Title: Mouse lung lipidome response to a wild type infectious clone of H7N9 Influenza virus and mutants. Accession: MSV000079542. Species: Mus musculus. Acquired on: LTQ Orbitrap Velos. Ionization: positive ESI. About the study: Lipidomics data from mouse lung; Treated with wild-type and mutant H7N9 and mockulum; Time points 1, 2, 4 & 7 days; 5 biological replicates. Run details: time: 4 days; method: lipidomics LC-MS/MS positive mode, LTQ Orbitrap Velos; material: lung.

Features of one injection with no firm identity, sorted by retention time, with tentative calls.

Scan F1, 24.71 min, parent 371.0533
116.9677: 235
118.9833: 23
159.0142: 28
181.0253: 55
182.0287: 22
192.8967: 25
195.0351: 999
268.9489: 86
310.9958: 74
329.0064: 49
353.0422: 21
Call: Reads as metal adduct ion.

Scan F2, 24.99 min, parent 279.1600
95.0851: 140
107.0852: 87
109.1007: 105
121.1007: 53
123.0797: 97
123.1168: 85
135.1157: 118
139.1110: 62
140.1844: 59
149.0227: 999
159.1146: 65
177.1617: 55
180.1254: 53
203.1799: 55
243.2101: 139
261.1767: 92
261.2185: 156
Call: Fragments with one fitting formula: 135.1157 C10H15+, 123.1168 C9H15+, 121.1007 C9H13+, 109.1007 C8H13+, 107.0852 C8H11+, 95.0851 C7H11+. No formula scored well. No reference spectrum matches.

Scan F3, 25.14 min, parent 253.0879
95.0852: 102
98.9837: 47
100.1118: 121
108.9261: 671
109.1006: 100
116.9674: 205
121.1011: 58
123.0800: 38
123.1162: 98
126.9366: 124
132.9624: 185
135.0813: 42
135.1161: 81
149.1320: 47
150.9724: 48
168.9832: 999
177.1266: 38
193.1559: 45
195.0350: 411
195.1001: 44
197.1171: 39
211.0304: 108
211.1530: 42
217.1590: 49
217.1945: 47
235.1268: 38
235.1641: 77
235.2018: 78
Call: Fragments with one fitting formula: 135.1161 C10H15+, 123.1162 C9H15+, 121.1011 C9H13+, 109.1006 C8H13+, 95.0852 C7H11+. No formula scored well. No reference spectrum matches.

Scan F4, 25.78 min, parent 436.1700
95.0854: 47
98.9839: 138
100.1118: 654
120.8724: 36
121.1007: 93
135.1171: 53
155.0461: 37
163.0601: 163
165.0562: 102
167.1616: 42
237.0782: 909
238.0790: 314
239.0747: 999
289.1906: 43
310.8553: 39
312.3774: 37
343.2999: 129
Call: Fragments with one fitting formula: 135.1171 C10H15+, 121.1007 C9H13+, 100.1118 C6H14N+. Candidate ion formulas, none certain: C20H26N3O8+ (score 0.14, explains 75%). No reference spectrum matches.

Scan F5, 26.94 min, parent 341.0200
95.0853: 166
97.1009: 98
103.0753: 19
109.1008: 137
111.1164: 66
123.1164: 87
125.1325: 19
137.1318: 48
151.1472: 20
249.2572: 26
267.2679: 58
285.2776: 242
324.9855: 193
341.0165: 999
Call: Fragments with one fitting formula: 137.1318 C10H17+, 125.1325 C9H17+, 123.1164 C9H15+, 111.1164 C8H15+, 109.1008 C8H13+, 103.0753 C5H11O2+, 97.1009 C7H13+, 95.0853 C7H11+. No formula scored well. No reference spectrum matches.

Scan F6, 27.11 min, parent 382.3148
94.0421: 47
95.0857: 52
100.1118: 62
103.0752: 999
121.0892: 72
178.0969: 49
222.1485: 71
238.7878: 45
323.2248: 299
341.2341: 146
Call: Fragments with one fitting formula: 103.0752 C5H11O2+, 100.1118 C6H14N+, 95.0857 C7H11+. No formula scored well. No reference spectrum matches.

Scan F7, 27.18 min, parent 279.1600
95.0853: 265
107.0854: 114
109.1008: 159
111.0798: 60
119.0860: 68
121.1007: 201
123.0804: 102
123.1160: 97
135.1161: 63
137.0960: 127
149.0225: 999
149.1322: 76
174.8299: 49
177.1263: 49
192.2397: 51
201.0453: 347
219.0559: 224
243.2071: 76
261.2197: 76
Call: Fragments with one fitting formula: 149.1322 C11H17+, 137.0960 C9H13O+, 135.1161 C10H15+, 123.1160 C9H15+, 123.0804 C8H11O+, 121.1007 C9H13+, 109.1008 C8H13+, 107.0854 C8H11+, 95.0853 C7H11+. No formula scored well. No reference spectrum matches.

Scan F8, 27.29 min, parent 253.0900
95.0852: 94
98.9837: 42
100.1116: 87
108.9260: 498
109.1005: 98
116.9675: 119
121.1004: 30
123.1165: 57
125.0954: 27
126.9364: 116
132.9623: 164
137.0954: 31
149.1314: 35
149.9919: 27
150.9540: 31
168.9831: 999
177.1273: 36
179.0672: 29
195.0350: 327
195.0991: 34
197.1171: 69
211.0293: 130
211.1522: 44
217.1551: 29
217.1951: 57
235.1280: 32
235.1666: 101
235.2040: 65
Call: Fragments with one fitting formula: 123.1165 C9H15+, 109.1005 C8H13+, 95.0852 C7H11+. No formula scored well. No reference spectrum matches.

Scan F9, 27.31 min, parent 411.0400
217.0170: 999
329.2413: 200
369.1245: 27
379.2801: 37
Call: Reads as inorganic or metal-containing ion. A better scan would help confirm this.

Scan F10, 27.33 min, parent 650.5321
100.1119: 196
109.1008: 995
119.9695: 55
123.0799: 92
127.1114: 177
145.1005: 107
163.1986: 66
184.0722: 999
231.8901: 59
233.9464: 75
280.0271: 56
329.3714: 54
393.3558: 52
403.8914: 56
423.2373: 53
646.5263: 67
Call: Fragments with one fitting formula: 145.1005 C11H13+, 127.1114 C8H15O+, 123.0799 C8H11O+, 109.1008 C8H13+, 100.1119 C6H14N+. No formula scored well. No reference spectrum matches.

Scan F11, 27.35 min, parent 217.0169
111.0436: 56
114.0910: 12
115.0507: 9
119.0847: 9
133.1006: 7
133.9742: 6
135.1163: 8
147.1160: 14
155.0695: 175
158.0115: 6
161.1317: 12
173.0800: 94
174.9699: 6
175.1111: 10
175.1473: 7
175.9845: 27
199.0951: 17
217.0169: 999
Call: Fragments with one fitting formula: 111.0436 C6H7O2+. No formula scored well. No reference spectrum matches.

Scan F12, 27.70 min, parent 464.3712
95.0851: 200 (C7H11+)
97.0645: 326 (C6H9O+)
99.0436: 184 (C5H7O2+)
100.1117: 999 (C6H14N+)
109.0997: 145
113.0596: 127 (C6H9O2+)
117.1409: 106
123.0801: 406 (C8H11O+)
171.1367: 168 (C10H19O2+)
198.0059: 219
200.1072: 108 (C13H14NO+)
201.9793: 107
229.8699: 125
238.2313: 107
252.9875: 119
274.7794: 109
403.2463: 111
441.2729: 103
Call: Ion formula probably C28H50NO4+. A better scan would help confirm this.

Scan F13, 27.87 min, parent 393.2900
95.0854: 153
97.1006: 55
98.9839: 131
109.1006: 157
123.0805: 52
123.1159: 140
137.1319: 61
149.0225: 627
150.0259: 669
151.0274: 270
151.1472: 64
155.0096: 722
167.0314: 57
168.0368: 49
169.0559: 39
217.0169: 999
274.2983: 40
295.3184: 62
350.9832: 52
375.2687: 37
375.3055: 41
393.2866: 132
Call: Fragments with one fitting formula: 151.1472 C11H19+, 137.1319 C10H17+, 123.1159 C9H15+, 123.0805 C8H11O+, 109.1006 C8H13+, 97.1006 C7H13+, 95.0854 C7H11+. No formula scored well. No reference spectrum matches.

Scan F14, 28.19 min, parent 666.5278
95.0848: 60 (C7H11+)
100.1120: 88
109.1009: 999 (C8H13+)
114.1163: 47
126.9269: 38
127.1112: 163 (C8H15O+)
161.0960: 117 (C11H13O+)
167.1808: 38
184.0721: 289 (C9H12O4+•)
189.0881: 47
212.8984: 43
234.2497: 45
291.1926: 51
314.8339: 39
315.1924: 78
325.2715: 123 (C20H37O3+)
401.3843: 39
451.9918: 39
463.7083: 36
476.2515: 47
542.4940: 66
Call: Ion formula probably C39H72NO7+. Likely class: Fatty Acyls.
Structure candidates for C39H68O7 [M+NH4]+, most likely first: Uvaricin, CCCCCCCCCCC(OC(C)=O)C1CCC(C2CCC(C(O)CCCCCCCCCCCCC3=CC(C)OC3=O)O2)O1: 0.32; CCCCCCCCCCC(OC(C)=O)C1CCC(C2CCC(C(O)CCCCCCCCCCCCC3C=C(C)OC3=O)O2)O1: 0.04; other: 0.64

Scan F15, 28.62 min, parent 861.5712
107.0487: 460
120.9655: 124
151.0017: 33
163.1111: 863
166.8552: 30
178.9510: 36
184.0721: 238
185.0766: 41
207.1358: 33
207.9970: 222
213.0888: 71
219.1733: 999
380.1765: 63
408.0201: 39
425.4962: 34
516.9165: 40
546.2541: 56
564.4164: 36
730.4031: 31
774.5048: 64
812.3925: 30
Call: Fragments with one fitting formula: 163.1111 C11H15O+, 107.0487 C7H7O+. No formula scored well. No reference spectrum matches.

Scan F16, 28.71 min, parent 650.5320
95.0844: 27
97.0654: 31
100.1119: 48
100.9605: 20
107.0850: 21
109.1007: 999 (C8H13+)
127.1112: 282 (C8H15O+)
145.1003: 209 (C11H13+)
147.0793: 68 (C10H11O+)
184.0726: 236 (C9H12O4+•)
213.2370: 21
221.1547: 29
286.2255: 21
299.1996: 102 (C20H27O2+)
333.0871: 20
371.1870: 23
426.3650: 22
523.6802: 20
547.4393: 22
598.6437: 24
Call: Ion formula probably C39H72NO6+.

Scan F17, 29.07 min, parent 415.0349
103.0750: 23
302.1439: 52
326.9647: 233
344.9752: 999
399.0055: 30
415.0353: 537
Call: Reads as inorganic or metal-containing ion.

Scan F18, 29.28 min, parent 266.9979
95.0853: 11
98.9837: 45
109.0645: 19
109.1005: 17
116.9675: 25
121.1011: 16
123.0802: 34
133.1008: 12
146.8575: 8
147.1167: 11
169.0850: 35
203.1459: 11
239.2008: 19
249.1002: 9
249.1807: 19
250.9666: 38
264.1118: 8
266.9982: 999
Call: No formula scored well. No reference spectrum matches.

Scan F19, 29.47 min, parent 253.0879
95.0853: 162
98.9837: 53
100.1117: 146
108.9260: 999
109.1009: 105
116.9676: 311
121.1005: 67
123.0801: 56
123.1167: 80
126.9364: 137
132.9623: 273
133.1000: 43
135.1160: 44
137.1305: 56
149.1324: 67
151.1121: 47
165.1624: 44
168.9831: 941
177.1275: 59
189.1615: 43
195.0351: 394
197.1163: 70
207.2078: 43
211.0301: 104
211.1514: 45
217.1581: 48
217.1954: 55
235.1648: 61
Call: Fragments with one fitting formula: 149.1324 C11H17+, 123.1167 C9H15+, 123.0801 C8H11O+, 121.1005 C9H13+, 109.1009 C8H13+, 95.0853 C7H11+. No formula scored well. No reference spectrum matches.
